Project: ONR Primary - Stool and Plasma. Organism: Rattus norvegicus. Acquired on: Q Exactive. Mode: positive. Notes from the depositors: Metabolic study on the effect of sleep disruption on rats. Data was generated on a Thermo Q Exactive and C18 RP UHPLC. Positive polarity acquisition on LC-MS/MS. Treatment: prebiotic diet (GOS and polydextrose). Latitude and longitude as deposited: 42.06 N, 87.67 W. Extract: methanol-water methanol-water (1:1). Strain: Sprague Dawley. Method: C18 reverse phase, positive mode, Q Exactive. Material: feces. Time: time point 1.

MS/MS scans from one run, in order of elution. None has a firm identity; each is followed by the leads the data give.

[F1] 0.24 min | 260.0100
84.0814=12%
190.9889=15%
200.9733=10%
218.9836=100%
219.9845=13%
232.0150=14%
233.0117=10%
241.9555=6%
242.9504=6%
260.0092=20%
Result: Probably not a sample metabolite as such: iron adduct ion, FeC10H13O3Na+.

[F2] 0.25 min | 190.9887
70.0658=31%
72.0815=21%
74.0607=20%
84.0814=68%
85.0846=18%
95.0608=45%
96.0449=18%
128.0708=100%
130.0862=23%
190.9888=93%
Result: Unknown.

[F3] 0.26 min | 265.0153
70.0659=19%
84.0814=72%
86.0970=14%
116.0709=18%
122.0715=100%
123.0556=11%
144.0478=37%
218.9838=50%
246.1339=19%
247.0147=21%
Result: Unknown.

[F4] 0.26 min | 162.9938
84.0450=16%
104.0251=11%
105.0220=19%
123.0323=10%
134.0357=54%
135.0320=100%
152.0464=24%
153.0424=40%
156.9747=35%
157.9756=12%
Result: No annotation.

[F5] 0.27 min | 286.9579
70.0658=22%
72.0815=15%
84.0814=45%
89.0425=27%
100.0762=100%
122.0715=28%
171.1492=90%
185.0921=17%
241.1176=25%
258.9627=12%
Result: Losses from the precursor: CO to 258.9627. Small ions: 84.0814 C5H10N+, 72.0815 C4H10N+, 70.0658 C4H8N+. Possible markers: 84.0814 (lysine or pipecolate immonium), 70.0658 (proline immonium).

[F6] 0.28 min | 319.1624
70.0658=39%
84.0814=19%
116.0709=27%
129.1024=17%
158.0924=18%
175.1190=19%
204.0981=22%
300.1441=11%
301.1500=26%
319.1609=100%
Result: C12H23N4O6+; most likely C12H22N4O6 as [M+H]+. No structure assigned.
Fragment ions: m/z 319.1609 C12H23N4O6+ precursor; m/z 301.1500 C12H21N4O5+ (H2O lost); m/z 300.1441 C12H20N4O5+•; m/z 204.0981 C7H14N3O4+; m/z 175.1190 C6H15N4O2+; m/z 158.0924 C6H12N3O2+; m/z 129.1024 C6H13N2O+; m/z 116.0709 C5H10NO2+; m/z 84.0814 C5H10N+; m/z 70.0658 C4H8N+

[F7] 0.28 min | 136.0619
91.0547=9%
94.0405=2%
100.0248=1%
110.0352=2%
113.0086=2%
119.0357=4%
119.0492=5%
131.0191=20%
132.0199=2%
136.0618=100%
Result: Ion formula C5H6N5+; adduct and structure open.

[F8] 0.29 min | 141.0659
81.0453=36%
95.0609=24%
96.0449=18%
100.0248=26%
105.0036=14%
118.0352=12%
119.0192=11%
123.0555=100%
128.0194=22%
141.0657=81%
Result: C6H9N2O2+; most likely C6H8N2O2 as [M+H]+. No structure assigned. A better scan would help confirm this.
Candidates for C6H8N2O2 [M+H]+, with the chance of each: imidazole propionate, O=C(O)CCc1c[nH]cn1 0.44; 2-(1,2-dihydropyrazin-2-yl)acetic acid, O=C(O)CC1C=NC=CN1 0.05; none of these 0.51
Fragment ions: m/z 141.0657 C6H9N2O2+ precursor; m/z 123.0555 C6H7N2O+ (H2O lost); m/z 96.0449 C5H6NO+ (CH3NO lost); m/z 95.0609 C5H7N2+ (CH2O2 lost); m/z 81.0453 C4H5N2+ (C2H4O2 lost)

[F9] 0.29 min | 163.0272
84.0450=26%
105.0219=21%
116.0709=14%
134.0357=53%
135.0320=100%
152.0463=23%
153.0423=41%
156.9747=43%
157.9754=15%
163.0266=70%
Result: Losses from the precursor: CO to 135.0320. Small ions: 84.0450 C4H6NO+. Possible markers: 84.0450 (glutamate or glutamine fragment).

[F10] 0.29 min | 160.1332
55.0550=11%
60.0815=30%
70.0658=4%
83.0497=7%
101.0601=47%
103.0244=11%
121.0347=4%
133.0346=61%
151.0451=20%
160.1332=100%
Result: Ion formula C8H18NO2+; adduct and structure open. A better scan would help confirm this.
Fragment ions: m/z 160.1332 C8H18NO2+ precursor; m/z 101.0601 C5H9O2+ (C3H9N lost); m/z 83.0497 C5H7O+ (C3H11NO lost); m/z 70.0658 C4H8N+ (C4H10O2 lost); m/z 60.0815 C3H10N+; m/z 55.0550 C4H7+

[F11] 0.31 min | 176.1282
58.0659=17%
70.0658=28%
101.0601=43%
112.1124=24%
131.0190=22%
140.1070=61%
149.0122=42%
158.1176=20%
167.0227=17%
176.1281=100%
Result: [M+H]+ of C8H17NO3; best candidate, uncertain: 5-(2-hydroxypropylamino)pentanoic acid, CC(O)CNCCCCC(=O)O.
Candidates for C8H17NO3 [M+H]+, with the chance of each: 5-(2-hydroxypropylamino)pentanoic acid, CC(O)CNCCCCC(=O)O 0.60; 5-(3-hydroxypropylamino)pentanoic acid, O=C(O)CCCCNCCCO 0.09; none of these 0.31
Fragment ions: m/z 176.1281 C8H18NO3+ precursor; m/z 158.1176 C8H16NO2+ (H2O lost); m/z 140.1070 C8H14NO+ (2 H2O lost); m/z 112.1124 C7H14N+ (CH2O2 + H2O lost); m/z 101.0601 C5H9O2+ (C3H9NO lost); m/z 70.0658 C4H8N+; m/z 58.0659 C3H8N+

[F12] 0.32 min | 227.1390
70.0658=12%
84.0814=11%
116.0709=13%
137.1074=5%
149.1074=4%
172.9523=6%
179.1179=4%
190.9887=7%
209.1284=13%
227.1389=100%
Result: C11H19N2O3+; most likely C11H18N2O3 as [M+H]+. No structure assigned. A better scan would help confirm this.
Fragment ions: m/z 227.1389 C11H19N2O3+ precursor; m/z 209.1284 C11H17N2O2+ (H2O lost); m/z 179.1179 C10H15N2O+ (CH4O2 lost); m/z 149.1074 C9H13N2+ (C2H6O3 lost); m/z 137.1074 C8H13N2+ (C3H6O3 lost); m/z 116.0709 C5H10NO2+; m/z 84.0814 C5H10N+; m/z 70.0658 C4H8N+

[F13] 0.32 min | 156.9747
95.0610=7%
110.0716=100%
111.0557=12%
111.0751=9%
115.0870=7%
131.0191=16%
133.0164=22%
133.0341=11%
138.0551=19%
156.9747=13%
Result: Unknown.

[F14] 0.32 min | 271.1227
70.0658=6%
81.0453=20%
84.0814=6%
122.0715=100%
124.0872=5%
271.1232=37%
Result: Small ions: 122.0715 C6H8N3+, 84.0814 C5H10N+, 81.0453 C4H5N2+, 70.0658 C4H8N+.

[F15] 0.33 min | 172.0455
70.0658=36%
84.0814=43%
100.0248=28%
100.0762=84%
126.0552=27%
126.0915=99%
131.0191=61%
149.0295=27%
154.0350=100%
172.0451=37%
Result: Losses from the precursor: H2O to 154.0350.
